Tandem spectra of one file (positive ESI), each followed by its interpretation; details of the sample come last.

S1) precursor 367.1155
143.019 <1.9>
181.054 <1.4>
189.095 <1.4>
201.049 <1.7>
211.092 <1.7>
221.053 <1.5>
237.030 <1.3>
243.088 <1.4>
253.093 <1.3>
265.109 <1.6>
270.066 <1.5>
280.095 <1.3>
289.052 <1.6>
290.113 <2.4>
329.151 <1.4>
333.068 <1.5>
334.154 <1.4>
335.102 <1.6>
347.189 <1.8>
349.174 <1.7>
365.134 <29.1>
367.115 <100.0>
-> Composition C19H20NaO6+; not identified further. Another ion of the same compound would help confirm this. RT = 2.6 min

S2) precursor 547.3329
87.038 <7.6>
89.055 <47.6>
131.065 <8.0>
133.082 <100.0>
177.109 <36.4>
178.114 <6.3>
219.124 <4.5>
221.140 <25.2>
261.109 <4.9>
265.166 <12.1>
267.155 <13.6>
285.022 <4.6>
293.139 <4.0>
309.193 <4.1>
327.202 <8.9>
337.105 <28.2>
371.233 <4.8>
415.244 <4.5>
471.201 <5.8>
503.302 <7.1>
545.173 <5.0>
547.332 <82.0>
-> Tentative composition C24H51O13+. Some main peaks are unassigned, so the spectrum may be mixed. RT = 2.6 min

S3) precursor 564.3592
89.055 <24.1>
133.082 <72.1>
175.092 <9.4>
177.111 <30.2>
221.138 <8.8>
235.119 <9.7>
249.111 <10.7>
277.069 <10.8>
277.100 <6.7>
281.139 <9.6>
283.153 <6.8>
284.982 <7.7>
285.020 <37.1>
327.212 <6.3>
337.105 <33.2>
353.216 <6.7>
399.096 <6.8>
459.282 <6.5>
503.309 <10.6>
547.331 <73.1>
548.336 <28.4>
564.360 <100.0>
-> [M+NH4]+ of C24H50O13, probably dodecaethylene glycol, OCCOCCOCCOCCOCCOCCOCCOCCOCCOCCOCCOCCO. RT = 2.6 min

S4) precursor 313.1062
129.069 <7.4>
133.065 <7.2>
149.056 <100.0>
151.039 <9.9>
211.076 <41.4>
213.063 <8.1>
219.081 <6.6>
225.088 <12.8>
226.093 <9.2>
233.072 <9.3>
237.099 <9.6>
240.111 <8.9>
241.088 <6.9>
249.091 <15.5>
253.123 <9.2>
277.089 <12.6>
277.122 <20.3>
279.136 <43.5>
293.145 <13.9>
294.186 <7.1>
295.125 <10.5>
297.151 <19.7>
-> Tentative composition C18H17O5+. Some main peaks are unassigned, so the spectrum may be mixed. RT = 2.6 min

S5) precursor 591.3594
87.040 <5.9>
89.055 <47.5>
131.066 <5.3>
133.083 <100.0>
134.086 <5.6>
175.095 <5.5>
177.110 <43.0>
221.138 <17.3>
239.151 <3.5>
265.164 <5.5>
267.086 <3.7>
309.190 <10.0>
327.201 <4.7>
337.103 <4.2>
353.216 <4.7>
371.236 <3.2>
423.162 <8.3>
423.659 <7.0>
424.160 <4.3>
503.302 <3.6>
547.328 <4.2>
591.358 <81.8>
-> Composition C26H55O14+; not identified further. A better scan would help confirm this. Some main peaks are unassigned, so the spectrum may be mixed. RT = 2.6 min

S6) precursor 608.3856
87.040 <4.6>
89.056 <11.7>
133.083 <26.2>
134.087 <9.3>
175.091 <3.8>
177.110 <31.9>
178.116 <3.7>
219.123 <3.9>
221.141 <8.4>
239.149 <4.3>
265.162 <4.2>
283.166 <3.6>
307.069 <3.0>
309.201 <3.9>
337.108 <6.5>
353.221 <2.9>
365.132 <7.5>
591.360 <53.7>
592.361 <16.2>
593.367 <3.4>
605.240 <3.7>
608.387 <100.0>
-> HO-PEG13-OH, OCCOCCOCCOCCOCCOCCOCCOCCOCCOCCOCCOCCOCCO; C26H54O14, [M+NH4]+. No standard was run. A better scan would help confirm this. RT = 2.6 min.
Structure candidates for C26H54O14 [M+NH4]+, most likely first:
- HO-PEG13-OH, OCCOCCOCCOCCOCCOCCOCCOCCOCCOCCOCCOCCOCCO, p=0.93
- not listed, p=0.07
Peaks:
- 177.110: C8H17O4+ from *CCOCCOCCOCCO
- 219.123: C10H19O5+
- 239.149: C10H23O6+ from *OCCOCCOCCOCCOCCO
- 265.162: C12H25O6+ from *CCOCCOCCOCCOCCOCCO
- 283.166: C19H23O2+
- 591.360: C26H55O14+
- 608.387: C26H58NO14+ precursor

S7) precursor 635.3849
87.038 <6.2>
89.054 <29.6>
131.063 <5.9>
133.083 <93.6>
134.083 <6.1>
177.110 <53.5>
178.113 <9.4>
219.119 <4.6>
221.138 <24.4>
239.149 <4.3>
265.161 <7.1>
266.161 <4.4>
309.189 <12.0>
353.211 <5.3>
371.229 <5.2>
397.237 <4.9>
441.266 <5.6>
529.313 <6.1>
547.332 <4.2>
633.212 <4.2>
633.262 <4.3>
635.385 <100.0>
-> Composition C28H59O15+; not identified further. A better scan would help confirm this. RT = 2.7 min

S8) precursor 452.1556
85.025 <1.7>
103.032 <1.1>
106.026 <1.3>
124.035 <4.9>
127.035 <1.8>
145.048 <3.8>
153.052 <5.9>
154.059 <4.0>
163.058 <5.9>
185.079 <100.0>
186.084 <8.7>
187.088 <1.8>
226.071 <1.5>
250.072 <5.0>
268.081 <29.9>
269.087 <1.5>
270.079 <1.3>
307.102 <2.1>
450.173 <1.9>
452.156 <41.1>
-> Likely formula C21H25NO10 ([M+H]+, ion C21H26NO10+). RT = 2.7 min.
Structure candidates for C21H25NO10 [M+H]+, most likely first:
- COc1cc(OC2OC(COC(=O)c3cccnc3)C(O)C(O)C2O)cc(OC)c1OC (in silico), p=0.22
- not listed, p=0.78
Peaks:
- 163.058: C6H11O5+
- 185.079: C9H13O4+
- 250.072: C12H12NO5+
- 268.081: C12H14NO6+
- 452.156: C21H26NO10+ precursor

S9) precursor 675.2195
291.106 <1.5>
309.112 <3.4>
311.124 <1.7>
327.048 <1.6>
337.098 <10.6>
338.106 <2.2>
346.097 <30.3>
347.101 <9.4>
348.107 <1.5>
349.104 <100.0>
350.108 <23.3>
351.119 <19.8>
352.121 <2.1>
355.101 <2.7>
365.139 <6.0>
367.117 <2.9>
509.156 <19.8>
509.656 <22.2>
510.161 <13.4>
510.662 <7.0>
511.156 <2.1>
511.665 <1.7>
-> Tentative composition C38H36NaO10+. RT = 2.8 min

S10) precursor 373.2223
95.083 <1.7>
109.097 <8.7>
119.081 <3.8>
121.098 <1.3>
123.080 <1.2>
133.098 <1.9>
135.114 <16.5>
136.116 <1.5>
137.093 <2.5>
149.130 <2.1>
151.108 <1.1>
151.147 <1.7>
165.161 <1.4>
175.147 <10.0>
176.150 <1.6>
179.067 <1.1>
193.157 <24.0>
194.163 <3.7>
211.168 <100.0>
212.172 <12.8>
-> Likely formula C19H32O7 ([M+H]+, ion C19H33O7+). A better scan would help confirm this. RT = 2.8 min.
Peaks:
- 175.147: C13H19+
- 193.157: C13H21O+
- 211.168: C13H23O2+

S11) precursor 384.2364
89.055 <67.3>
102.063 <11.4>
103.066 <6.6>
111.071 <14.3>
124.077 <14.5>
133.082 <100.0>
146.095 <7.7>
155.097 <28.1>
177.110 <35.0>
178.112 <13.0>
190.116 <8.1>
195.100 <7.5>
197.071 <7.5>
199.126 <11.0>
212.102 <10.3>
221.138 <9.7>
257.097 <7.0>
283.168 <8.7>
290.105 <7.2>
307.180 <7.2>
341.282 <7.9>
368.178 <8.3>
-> Composition C18H35NNaO6+; not identified further. Another ion of the same compound would help confirm this. Some main peaks are unassigned, so the spectrum may be mixed. RT = 2.8 min

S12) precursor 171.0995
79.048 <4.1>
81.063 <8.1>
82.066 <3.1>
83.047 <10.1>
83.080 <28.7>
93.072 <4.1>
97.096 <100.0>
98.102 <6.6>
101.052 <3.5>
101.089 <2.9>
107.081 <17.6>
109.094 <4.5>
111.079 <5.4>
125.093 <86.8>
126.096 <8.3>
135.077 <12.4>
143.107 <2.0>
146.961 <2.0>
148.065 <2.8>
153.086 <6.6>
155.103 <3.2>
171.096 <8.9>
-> Composition C9H15O3+; not identified further. A better scan would help confirm this. Some main peaks are unassigned, so the spectrum may be mixed. RT = 2.8 min

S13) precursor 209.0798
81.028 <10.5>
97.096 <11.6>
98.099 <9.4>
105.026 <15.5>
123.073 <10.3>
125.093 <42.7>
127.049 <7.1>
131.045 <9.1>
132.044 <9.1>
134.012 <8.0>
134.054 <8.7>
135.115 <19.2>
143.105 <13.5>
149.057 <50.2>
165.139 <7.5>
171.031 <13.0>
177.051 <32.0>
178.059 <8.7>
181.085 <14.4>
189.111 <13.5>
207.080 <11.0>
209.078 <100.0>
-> Composition C11H13O4+; not identified further. A better scan would help confirm this. Some main peaks are unassigned, so the spectrum may be mixed. RT = 2.8 min

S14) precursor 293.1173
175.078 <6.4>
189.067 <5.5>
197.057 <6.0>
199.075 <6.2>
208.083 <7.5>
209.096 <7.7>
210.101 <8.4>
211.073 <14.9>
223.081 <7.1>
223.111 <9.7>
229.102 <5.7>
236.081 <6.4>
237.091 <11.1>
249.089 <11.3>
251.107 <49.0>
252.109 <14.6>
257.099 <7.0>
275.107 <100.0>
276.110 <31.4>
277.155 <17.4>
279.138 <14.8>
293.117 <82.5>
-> Likely formula C19H16O3 ([M+H]+, ion C19H17O3+). RT = 2.8 min.
Peaks:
- 199.075: C13H11O2+
- 209.096: C15H13O+
- 211.073: C14H11O2+
- 223.111: C16H15O+
- 229.102: C18H13+
- 237.091: C16H13O2+
- 249.089: C17H13O2+
- 251.107: C17H15O2+
- 275.107: C19H15O2+
- 293.117: C19H17O3+ precursor

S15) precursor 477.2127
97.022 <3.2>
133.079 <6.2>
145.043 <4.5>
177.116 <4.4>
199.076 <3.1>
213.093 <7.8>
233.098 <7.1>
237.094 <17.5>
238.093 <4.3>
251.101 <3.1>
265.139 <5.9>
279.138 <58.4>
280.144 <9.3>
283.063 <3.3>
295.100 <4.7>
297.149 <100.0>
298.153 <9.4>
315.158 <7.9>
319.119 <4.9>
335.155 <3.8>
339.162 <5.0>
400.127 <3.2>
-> Likely formula C25H32O9 ([M+H]+, ion C25H33O9+). RT = 2.9 min.
Peaks:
- 237.094: C9H17O7+
- 279.138: C19H19O2+
- 295.100: C11H19O9+
- 297.149: C19H21O3+
- 315.158: C19H23O4+
- 319.119: C17H19O6+
- 339.162: C14H27O9+

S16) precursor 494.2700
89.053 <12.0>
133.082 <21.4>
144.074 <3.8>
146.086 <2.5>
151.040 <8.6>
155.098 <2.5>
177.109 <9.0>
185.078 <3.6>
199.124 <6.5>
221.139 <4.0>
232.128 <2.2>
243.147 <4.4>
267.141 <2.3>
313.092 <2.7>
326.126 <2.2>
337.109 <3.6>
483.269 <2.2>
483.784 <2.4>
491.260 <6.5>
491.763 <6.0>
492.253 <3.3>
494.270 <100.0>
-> Tentative composition C26H40NO8+. Another ion of the same compound would help confirm this. RT = 2.9 min

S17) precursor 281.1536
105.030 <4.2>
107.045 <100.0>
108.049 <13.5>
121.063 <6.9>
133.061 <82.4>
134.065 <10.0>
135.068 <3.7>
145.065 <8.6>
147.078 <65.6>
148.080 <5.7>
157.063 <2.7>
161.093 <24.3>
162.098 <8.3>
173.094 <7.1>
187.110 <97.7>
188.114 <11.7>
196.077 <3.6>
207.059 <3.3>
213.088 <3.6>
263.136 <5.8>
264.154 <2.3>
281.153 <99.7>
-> Tentative composition C19H21O2+. A better scan would help confirm this. Some main peaks are unassigned, so the spectrum may be mixed. RT = 3.0 min

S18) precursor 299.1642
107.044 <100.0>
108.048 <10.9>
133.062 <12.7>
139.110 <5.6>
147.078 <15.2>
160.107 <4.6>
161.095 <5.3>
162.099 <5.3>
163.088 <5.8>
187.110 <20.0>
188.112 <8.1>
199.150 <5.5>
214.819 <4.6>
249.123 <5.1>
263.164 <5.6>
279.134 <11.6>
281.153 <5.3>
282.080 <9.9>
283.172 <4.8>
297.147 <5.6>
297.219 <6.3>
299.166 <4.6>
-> Likely formula C19H22O3 ([M+H]+, ion C19H23O3+). Some main peaks are unassigned, so the spectrum may be mixed. RT = 3.0 min

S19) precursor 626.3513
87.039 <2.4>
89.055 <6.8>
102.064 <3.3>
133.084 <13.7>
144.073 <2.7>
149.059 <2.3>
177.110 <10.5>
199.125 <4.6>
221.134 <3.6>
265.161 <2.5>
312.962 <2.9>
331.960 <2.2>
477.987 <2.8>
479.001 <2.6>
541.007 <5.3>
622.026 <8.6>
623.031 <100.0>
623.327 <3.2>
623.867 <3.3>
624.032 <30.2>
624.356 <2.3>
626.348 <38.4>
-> Tentative composition C32H52NO11+. A better scan would help confirm this. Some main peaks are unassigned, so the spectrum may be mixed. RT = 3.0 min

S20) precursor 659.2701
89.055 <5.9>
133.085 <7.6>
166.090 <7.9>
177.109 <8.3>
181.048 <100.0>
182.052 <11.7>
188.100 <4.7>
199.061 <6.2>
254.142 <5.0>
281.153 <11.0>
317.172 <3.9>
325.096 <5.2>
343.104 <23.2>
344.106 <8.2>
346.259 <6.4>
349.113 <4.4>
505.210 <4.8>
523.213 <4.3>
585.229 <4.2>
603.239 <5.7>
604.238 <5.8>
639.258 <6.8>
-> Likely formula C34H42O13 ([M+H]+, ion C34H43O13+). A better scan would help confirm this. RT = 3.0 min.
Structure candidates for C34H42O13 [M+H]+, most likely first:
- COc1cc(C(=O)OCC2OC(OC(CCc3ccc(O)cc3)CC(O)CCc3ccc(O)cc3)C(O)C(O)C2O)cc(OC)c1O (in silico), p=0.14
- not listed, p=0.86
Peaks:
- 133.085: C6H13O3+
- 181.048: C9H9O4+
- 199.061: C9H11O5+
- 281.153: C19H21O2+
- 343.104: C15H19O9+
- 349.113: C14H21O10+
- 585.229: C31H37O11+
- 603.239: C31H39O12+

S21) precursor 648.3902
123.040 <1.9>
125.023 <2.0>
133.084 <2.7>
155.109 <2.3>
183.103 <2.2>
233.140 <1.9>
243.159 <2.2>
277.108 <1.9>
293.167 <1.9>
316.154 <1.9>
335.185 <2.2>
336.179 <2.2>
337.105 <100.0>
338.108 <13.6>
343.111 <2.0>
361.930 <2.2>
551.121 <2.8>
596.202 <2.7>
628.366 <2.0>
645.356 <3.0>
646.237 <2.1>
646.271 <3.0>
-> Ranked ion formulas (unconfirmed): C39H54NO7+ 0.19. RT = 3.0 min

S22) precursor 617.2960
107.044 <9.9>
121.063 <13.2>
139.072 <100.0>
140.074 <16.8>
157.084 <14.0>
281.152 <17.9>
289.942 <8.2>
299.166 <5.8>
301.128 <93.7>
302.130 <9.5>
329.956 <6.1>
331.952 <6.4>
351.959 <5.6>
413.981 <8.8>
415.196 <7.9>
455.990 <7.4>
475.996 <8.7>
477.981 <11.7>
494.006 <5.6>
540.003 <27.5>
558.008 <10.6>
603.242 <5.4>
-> Tentative composition C33H45O11+. Some main peaks are unassigned, so the spectrum may be mixed. RT = 3.1 min

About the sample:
Source: Homo sapiens
Instrument: maXis
Sample: clinical group: healthy; material: skin
Project: DrugMetabolism
